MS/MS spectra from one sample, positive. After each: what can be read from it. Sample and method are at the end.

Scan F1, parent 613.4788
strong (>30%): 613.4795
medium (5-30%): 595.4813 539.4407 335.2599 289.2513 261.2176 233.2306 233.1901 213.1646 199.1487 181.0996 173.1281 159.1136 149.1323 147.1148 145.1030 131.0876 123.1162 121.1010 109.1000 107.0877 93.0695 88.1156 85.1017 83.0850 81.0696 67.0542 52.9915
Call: Ion formula probably C39H65O5+. Retention 1316 s.

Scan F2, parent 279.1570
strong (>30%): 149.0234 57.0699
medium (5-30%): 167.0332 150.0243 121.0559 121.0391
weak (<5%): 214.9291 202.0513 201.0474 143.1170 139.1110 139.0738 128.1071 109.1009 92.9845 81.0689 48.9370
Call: By mass alone: 57.0699 C4H9+. Formula candidates: C16H23O4+ 0.49. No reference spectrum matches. Retention 1210 s.

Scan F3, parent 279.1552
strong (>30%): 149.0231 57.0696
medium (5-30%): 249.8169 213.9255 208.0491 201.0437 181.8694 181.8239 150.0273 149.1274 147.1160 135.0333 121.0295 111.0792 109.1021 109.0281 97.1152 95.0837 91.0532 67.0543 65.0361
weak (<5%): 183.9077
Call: Ion formula C14H24NaO4+; adduct and structure open. This scan alone may not settle the call. Retention 1208 s.

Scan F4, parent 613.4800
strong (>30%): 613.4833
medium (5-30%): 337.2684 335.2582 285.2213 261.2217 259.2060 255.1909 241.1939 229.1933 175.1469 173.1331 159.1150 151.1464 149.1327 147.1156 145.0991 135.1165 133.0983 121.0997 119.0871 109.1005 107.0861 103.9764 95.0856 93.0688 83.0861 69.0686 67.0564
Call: Ion formula probably C39H65O5+. Retention 1327 s.
Peak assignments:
69.0686: C5H9+
83.0861: C6H11+
93.0688: C7H9+
95.0856: C7H11+
107.0861: C8H11+
109.1005: C8H13+
121.0997: C9H13+
135.1165: C10H15+
147.1156: C11H15+
149.1327: C11H17+
173.1331: C13H17+
175.1469: C13H19+
229.1933: C17H25+
241.1939: C18H25+
259.2060: C18H27O+
261.2217: C18H29O+
285.2213: C20H29O+
335.2582: C21H35O3+
613.4833: C39H65O5+ precursor

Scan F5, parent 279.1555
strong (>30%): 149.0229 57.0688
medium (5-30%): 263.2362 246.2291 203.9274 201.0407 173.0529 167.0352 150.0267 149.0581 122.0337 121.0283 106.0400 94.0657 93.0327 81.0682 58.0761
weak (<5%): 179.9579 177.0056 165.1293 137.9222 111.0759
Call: Likely formula C16H22O4 ([M+H]+, ion C16H23O4+). This scan alone may not settle the call. Confidence 0.86. Retention 1209 s.
Peak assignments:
57.0688: C4H9+
93.0327: C6H5O+
121.0283: C7H5O2+
149.0229: C8H5O3+
Ranked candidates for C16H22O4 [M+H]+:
0.08 Dibutyl phthalate, CCCCOC(=O)c1ccccc1C(=O)OCCCC
0.06 Diisobutyl phthalate, CC(C)COC(=O)c1ccccc1C(=O)OCC(C)C
0.04 Butyl isobutyl phthalate, CCCCOC(=O)c1ccccc1C(=O)OCC(C)C
0.03 Octyl hydrogen phthalate, CCCCCCCCOC(=O)c1ccccc1C(=O)O
0.79 not listed

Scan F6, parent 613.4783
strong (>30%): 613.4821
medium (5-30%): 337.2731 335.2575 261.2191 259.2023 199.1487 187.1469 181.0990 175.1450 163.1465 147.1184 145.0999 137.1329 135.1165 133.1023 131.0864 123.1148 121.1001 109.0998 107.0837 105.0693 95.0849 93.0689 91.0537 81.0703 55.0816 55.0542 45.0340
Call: Ion formula probably C39H65O5+. Retention 1329 s.
Peak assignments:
45.0340: C2H5O+
55.0542: C4H7+
81.0703: C6H9+
91.0537: C7H7+
93.0689: C7H9+
95.0849: C7H11+
105.0693: C8H9+
109.0998: C8H13+
121.1001: C9H13+
131.0864: C10H11+
135.1165: C10H15+
137.1329: C10H17+
145.0999: C11H13+
163.1465: C12H19+
187.1469: C14H19+
199.1487: C15H19+
261.2191: C18H29O+
335.2575: C21H35O3+
337.2731: C21H37O3+
613.4821: C39H65O5+ precursor

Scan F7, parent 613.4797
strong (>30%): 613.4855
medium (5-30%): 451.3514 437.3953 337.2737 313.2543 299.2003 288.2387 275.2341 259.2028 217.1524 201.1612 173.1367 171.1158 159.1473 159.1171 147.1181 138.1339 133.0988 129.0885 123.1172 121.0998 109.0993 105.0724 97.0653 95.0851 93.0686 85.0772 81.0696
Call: Ion formula probably C39H65O5+. Retention 1315 s.

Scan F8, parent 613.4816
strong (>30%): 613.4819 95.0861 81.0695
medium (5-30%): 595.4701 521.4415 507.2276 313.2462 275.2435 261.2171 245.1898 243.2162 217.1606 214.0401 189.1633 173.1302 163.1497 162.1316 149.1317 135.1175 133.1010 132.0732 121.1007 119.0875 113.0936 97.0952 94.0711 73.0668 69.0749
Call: Ion formula probably C39H65O5+. Retention 1317 s.

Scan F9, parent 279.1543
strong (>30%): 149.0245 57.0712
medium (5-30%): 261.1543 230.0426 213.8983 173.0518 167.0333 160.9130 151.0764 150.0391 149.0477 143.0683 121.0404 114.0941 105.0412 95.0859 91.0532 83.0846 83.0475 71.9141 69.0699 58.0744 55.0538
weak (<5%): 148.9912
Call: Ion formula C14H24NaO4+; adduct and structure open. This scan alone may not settle the call. Retention 1207 s.

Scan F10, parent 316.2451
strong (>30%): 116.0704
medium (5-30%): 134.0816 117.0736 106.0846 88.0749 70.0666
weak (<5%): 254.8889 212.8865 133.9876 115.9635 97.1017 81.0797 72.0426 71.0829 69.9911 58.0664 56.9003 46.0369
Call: Ion formula probably C17H34NO4+. This scan alone may not settle the call. Confidence 0.73. Retention 1123 s.
Peak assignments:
88.0749: C4H10NO+
116.0704: C5H10NO2+
134.0816: C5H12NO3+

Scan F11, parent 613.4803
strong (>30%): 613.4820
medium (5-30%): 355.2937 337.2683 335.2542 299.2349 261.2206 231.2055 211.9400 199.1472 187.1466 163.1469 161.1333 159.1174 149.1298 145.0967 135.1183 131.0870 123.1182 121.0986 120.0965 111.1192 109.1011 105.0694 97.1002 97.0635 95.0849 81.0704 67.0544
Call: Ion formula probably C39H65O5+. Retention 1327 s.
Peak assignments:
67.0544: C5H7+
81.0704: C6H9+
95.0849: C7H11+
97.0635: C6H9O+
97.1002: C7H13+
105.0694: C8H9+
109.1011: C8H13+
159.1174: C12H15+
161.1333: C12H17+
163.1469: C12H19+
187.1466: C14H19+
199.1472: C15H19+
261.2206: C18H29O+
299.2349: C21H31O+
613.4820: C39H65O5+ precursor

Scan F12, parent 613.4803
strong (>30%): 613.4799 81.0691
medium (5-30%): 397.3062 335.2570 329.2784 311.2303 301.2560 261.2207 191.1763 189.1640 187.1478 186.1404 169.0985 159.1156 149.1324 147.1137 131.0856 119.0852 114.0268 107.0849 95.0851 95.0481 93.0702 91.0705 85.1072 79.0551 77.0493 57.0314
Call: Ion formula probably C39H65O5+. Retention 1316 s.
Peak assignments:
79.0551: C6H7+
81.0691: C6H9+
93.0702: C7H9+
95.0481: C6H7O+
95.0851: C7H11+
107.0849: C8H11+
119.0852: C9H11+
131.0856: C10H11+
149.1324: C11H17+
159.1156: C12H15+
186.1404: C14H18+•
187.1478: C14H19+
189.1640: C14H21+
261.2207: C18H29O+
335.2570: C21H35O3+
397.3062: C27H41O2+
613.4799: C39H65O5+ precursor

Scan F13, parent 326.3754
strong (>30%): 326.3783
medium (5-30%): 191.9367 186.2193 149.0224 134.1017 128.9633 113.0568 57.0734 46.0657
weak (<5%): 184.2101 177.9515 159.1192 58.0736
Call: Ion formula probably C22H48N+. Retention 1070 s.

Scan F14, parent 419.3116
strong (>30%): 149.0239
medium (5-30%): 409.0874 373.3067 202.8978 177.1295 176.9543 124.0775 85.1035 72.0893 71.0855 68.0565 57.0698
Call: Ion formula probably C26H43O4+. This scan alone may not settle the call. Confidence 0.74. Retention 1305 s.
Peak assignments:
57.0698: C4H9+
71.0855: C5H11+
149.0239: C8H5O3+
373.3067: C25H41O2+ loss of CH2O2
Ranked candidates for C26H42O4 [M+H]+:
0.08 Maxacalcitol, C=C1C(=CC=C2CCCC3(C)C2CCC3C(C)OCCC(C)(C)O)CC(O)CC1O
0.03 Diisononyl phthalate, CC(C)CCCCCCOC(=O)c1ccccc1C(=O)OCCCCCCC(C)C
0.89 not listed

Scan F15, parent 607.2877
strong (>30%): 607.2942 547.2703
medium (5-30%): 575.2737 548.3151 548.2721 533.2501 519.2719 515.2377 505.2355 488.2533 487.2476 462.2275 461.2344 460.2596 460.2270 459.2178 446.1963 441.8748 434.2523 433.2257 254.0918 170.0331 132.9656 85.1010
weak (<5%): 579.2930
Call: Precursor loses C2H4O2 to 547.2703, C6H10O4 to 461.2344. By mass alone: 85.1010 C6H13+. No formula scored well. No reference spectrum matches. Retention 1213 s.

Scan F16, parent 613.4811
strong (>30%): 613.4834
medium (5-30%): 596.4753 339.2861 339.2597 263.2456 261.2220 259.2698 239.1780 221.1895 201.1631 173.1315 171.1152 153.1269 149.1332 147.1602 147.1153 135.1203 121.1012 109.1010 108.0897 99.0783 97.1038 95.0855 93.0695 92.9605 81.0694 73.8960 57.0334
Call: Ion formula probably C39H65O5+. Confidence 0.86. Retention 1317 s.
Peak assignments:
57.0334: C3H5O+
81.0694: C6H9+
93.0695: C7H9+
95.0855: C7H11+
109.1010: C8H13+
121.1012: C9H13+
147.1153: C11H15+
149.1332: C11H17+
153.1269: C10H17O+
171.1152: C13H15+
173.1315: C13H17+
201.1631: C15H21+
221.1895: C15H25O+
239.1780: C18H23+
261.2220: C18H29O+
339.2861: C21H39O3+
596.4753: C39H64O4+•
613.4834: C39H65O5+ precursor

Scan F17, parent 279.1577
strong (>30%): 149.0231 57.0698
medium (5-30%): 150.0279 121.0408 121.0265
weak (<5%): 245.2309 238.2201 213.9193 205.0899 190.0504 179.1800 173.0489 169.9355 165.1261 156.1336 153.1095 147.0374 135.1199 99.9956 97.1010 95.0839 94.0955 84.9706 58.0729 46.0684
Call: Likely formula C16H22O4 ([M+H]+, ion C16H23O4+). Likely class: Benzene and substituted derivatives. This scan alone may not settle the call. Confidence 0.84. Retention 1210 s.
Peak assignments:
57.0698: C4H9+
149.0231: C8H5O3+
Ranked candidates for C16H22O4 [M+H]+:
0.20 Diisobutyl phthalate, CC(C)COC(=O)c1ccccc1C(=O)OCC(C)C
0.07 O=C1CCC2(CC1)OOC1(O2)C2CC3CC(C2)CC1C3
0.05 Dibutyl phthalate, CCCCOC(=O)c1ccccc1C(=O)OCCCC
0.03 Octyl hydrogen phthalate, CCCCCCCCOC(=O)c1ccccc1C(=O)O
0.65 not listed

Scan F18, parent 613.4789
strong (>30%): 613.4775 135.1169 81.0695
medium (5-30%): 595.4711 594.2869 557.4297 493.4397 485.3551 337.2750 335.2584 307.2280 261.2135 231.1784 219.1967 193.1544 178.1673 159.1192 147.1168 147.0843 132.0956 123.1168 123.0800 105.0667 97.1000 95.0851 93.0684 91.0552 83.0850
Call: Ion formula probably C39H65O5+. This scan alone may not settle the call. Confidence 0.79. Retention 1313 s.
Peak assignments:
81.0695: C6H9+
83.0850: C6H11+
91.0552: C7H7+
95.0851: C7H11+
97.1000: C7H13+
123.0800: C8H11O+
123.1168: C9H15+
135.1169: C10H15+
147.1168: C11H15+
219.1967: C12H27O3+
307.2280: C19H31O3+
335.2584: C21H35O3+
337.2750: C21H37O3+
493.4397: C35H57O+
595.4711: C39H63O4+ loss of H2O
613.4775: C39H65O5+ precursor

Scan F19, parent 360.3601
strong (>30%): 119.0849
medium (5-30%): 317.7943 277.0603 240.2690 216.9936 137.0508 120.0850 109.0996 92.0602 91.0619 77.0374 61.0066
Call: Ion formula probably C25H46N+. Confidence 0.75. Retention 1094 s.
Peak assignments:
77.0374: C6H5+
119.0849: C9H11+
240.2690: C16H34N+

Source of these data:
Sample origin: Nepenthes x ventrata
MS platform: Bruker Daltonics maXis series
Preparation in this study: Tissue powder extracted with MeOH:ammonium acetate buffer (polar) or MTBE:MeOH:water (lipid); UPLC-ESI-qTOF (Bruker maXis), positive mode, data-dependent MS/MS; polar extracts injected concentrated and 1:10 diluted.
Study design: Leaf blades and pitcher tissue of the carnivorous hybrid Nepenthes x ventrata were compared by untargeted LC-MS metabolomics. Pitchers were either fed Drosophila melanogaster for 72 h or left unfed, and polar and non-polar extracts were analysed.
Material: pitcher tissue
Method: diluted 1:10 injection, positive mode
Treatment: fed Drosophila melanogaster
Extract: polar (methanol buffer)
Time: 72 h
Dataset: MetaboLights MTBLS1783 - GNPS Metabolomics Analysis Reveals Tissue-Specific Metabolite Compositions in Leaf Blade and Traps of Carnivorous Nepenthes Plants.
Keywords: GNPS Metabolomics MetaboLights
